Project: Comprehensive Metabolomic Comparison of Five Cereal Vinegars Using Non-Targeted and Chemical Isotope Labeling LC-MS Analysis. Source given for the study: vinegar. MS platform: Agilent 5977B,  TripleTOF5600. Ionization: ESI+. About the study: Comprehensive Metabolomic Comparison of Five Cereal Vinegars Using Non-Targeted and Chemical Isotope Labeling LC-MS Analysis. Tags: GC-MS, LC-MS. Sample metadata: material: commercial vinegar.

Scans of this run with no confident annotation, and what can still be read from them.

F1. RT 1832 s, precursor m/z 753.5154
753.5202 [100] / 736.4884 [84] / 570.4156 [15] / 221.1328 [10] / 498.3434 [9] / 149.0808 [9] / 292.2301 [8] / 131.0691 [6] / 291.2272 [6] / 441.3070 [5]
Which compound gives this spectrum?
Best ion formula, uncertain: C38H74NO13+. What was isolated is the M+1 isotope of that ion.

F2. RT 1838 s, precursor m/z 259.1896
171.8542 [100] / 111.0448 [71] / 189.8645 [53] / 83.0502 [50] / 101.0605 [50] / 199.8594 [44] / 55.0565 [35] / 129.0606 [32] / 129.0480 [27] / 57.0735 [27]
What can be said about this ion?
Assigned ions: 111.0448 C6H7O2+, 101.0605 C5H9O2+, 83.0502 C5H7O+. Best ion formula, uncertain: C14H27O4+. Much of the strong signal is not assigned to this ion.

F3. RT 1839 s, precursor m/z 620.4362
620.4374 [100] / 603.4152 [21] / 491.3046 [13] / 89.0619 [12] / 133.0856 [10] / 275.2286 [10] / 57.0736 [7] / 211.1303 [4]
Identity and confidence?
Best ion formula, uncertain: C32H62NO10+. The call may need more than this one scan.

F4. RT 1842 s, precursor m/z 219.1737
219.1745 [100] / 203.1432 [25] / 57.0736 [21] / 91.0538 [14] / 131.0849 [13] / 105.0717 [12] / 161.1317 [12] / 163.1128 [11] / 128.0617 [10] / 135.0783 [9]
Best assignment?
Assigned ions: 203.1432 C14H19O+, 163.1128 C11H15O+, 131.0849 C10H11+, 91.0538 C7H7+. Ion formula C15H23O+; adduct and structure open.

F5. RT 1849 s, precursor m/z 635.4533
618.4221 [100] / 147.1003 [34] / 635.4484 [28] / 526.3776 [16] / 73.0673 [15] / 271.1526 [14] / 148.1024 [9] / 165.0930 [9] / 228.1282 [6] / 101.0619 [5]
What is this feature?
Best ion formula, uncertain: C33H64NO10+. What was isolated is the M+1 isotope of that ion.

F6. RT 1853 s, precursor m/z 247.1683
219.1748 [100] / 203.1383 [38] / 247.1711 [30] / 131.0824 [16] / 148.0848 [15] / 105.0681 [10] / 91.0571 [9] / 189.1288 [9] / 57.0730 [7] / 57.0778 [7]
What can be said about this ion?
Best ion formula, uncertain: C16H23O2+. A better scan would help confirm this.

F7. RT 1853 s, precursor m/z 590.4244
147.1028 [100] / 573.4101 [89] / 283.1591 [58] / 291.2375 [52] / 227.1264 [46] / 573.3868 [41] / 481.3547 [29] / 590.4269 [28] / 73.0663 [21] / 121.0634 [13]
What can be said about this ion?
Fragments: 481.3547 C28H49O6+, 147.1028 C7H15O3+. Ion formula C31H60NO9+; adduct and structure open.

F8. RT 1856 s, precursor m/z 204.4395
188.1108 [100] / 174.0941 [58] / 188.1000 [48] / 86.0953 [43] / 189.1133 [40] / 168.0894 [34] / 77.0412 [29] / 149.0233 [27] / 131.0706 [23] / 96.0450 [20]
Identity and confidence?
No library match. No confident formula.
